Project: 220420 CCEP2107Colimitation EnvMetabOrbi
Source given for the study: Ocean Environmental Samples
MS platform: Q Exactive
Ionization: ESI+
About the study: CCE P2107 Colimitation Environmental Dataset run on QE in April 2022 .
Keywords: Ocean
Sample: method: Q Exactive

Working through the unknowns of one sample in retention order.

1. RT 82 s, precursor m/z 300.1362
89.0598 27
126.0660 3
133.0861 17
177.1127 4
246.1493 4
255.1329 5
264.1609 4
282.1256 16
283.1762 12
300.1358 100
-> Precursor loses H2O to 282.1256. Fragments with one fitting formula: 89.0598 C4H9O2+. Candidate ion formulas, none certain: C14H23NO4P+ (48% of fragment height). The first would be C14H22NO4P as [M+H]+.

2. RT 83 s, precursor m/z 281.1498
120.0809 5 C8H10N+
122.0710 3
123.0794 7
134.0965 6 C9H12N+
236.0493 3
245.1292 18 C14H17N2O2+ loss of 2 H2O
263.1024 3
263.1396 25 C14H19N2O3+ loss of H2O
264.1266 4
281.1506 100 C14H21N2O4+ (precursor)
-> Likely formula C14H20N2O4 ([M+H]+, ion C14H21N2O4+).
Ranked candidates for C14H20N2O4 [M+H]+: 0.15 2,5-bis(propylamino)terephthalic acid, CCCNc1cc(C(=O)O)c(NCCC)cc1C(=O)O; 0.85 other

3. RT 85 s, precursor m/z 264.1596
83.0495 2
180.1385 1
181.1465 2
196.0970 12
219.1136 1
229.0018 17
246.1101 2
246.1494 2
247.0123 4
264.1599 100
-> Best ion formula, uncertain: C15H22NO3+.

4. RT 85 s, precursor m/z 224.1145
93.0700 1
127.0392 2
152.0705 1
155.9752 1
157.0499 1
179.0807 1
206.0997 1
206.1183 2
209.0910 41 C8H11N5O2+•
224.1136 100 C9H14N5O2+ (precursor)
-> Likely formula C9H13N5O2 ([M+H]+, ion C9H14N5O2+). A better scan would help confirm this.
Ranked candidates for C9H13N5O2 [M+H]+: 0.09 8-(dimethylamino)-3,7-dimethylpurine-2,6-dione, CN(C)c1nc2c(c(=O)[nH]c(=O)n2C)n1C; 0.05 8-(dimethylamino)-1,3-dimethyl-7H-purine-2,6-dione, CN(C)c1nc2c([nH]1)c(=O)n(C)c(=O)n2C; 0.86 other

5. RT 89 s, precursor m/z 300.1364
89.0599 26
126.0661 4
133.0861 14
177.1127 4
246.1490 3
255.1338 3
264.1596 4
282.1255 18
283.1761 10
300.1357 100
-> Precursor loses H2O to 282.1255. Fragments with one fitting formula: 89.0599 C4H9O2+. Candidate ion formulas, none certain: C14H23NO4P+ (53% of fragment height).

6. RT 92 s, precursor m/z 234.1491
101.0599 9 C5H9O2+
111.0441 4 C6H7O2+
125.0599 4 C7H9O2+
127.0756 3 C7H11O2+
128.0707 4 C6H10NO2+
142.0864 3 C7H12NO2+ loss of C7H8
155.0703 3
173.0815 5
217.1079 12
234.1486 100 C14H20NO2+ (precursor)
-> Composition C14H20NO2+; not identified further. A better scan would help confirm this.

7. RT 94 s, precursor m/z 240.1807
89.0599 50 C4H9O2+
99.0442 7 C5H7O2+
127.0390 6
133.0860 31
159.0663 6
177.1127 7 C8H17O4+ loss of C2H9NO
180.1388 8
195.1232 100 C8H19O5+ loss of C2H7N
222.1484 14
223.1089 10
-> Likely formula C10H22O5 ([M+NH4]+, ion C10H26NO5+).
Ranked candidates for C10H22O5 [M+NH4]+: 0.43 3,6,9,12-Tetraoxatetradecan-1-ol, CCOCCOCCOCCOCCO; 0.57 other

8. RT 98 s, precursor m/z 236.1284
111.0439 2 C6H7O2+
176.1071 3 C11H14NO+ loss of C2H4O2
190.1205 3
191.0807 2
191.1178 4
192.1021 2 C11H14NO2+ loss of C2H4O
200.1072 2 C13H14NO+ loss of 2 H2O
218.1173 15 C13H16NO2+ loss of H2O
218.1541 2
236.1287 100 C13H18NO3+ (precursor)
-> Likely formula C13H17NO3 ([M+H]+, ion C13H18NO3+).

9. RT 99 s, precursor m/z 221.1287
130.0649 2 C9H8N+ loss of C3H9NO2
158.0604 2 C10H8NO+ loss of C2H9NO
161.0960 3 C11H13O+ loss of CH4N2O
175.0870 10 C10H11N2O+ loss of C2H6O
175.1100 2
176.1069 2 C11H14NO+ loss of CH3NO
203.0819 11
203.1192 8
204.1017 2 C12H14NO2+ loss of NH3
221.1287 100 C12H17N2O2+ (precursor)
-> Composition C12H17N2O2+; not identified further.

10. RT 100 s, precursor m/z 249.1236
127.0755 24 C7H11O2+
187.1235 6 C12H15N2+ loss of CH2O3
203.1199 3
204.1027 3 C12H14NO2+ loss of CH3NO
205.1344 4 C12H17N2O+ loss of CO2
214.1225 3
231.1137 20 C13H15N2O2+ loss of H2O
231.1497 11
232.1337 23
249.1243 100 C13H17N2O3+ (precursor)
-> Likely formula C13H16N2O3 ([M+H]+, ion C13H17N2O3+).

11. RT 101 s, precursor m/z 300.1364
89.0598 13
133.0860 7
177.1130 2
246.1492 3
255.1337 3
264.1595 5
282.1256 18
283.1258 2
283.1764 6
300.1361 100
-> Precursor loses H2O to 282.1256. Fragments with one fitting formula: 89.0598 C4H9O2+. Candidate ion formulas, none certain: C14H23NO4P+ (54% of fragment height); C15H23ClNO3+ (69% of fragment height). The first would be C14H22NO4P as [M+H]+.

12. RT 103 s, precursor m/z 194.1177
135.0441 6 C8H7O2+ loss of C3H9N
147.1170 18
148.1121 9 C10H14N+ loss of CH2O2
149.0596 3 C9H9O2+ loss of C2H7N
151.0753 16 C9H11O2+ loss of C2H5N
165.0912 10 C10H13O2+ loss of CH3N
166.0865 5 C9H12NO2+ loss of C2H4
176.0701 3
176.1070 12 C11H14NO+ loss of H2O
194.1176 100 C11H16NO2+ (precursor)
-> Composition C11H16NO2+; not identified further.

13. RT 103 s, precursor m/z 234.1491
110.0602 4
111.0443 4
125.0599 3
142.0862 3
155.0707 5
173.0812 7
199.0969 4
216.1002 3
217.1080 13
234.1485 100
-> Best ion formula, uncertain: C14H20NO2+.

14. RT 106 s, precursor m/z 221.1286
127.0325 3
161.0715 3 C9H9N2O+ loss of C3H8O
161.0962 3 C11H13O+ loss of CH4N2O
175.0867 9 C10H11N2O+ loss of C2H6O
176.1063 3 C11H14NO+ loss of CH3NO
177.1028 4 C10H13N2O+ loss of C2H4O
193.0975 3 C10H13N2O2+ loss of C2H4
203.0818 16
203.1192 11
221.1286 100 C12H17N2O2+ (precursor)
-> Composition C12H17N2O2+; not identified further.

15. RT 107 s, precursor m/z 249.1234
127.0755 24 C7H11O2+
181.1056 3
203.1191 4
204.0775 2
205.1335 2 C12H17N2O+ loss of CO2
231.1137 13 C13H15N2O2+ loss of H2O
231.1496 13
232.0972 2 C13H14NO3+ loss of NH3
232.1335 8
249.1240 100 C13H17N2O3+ (precursor)
-> Best ion formula, uncertain: C13H17N2O3+. A better scan would help confirm this.
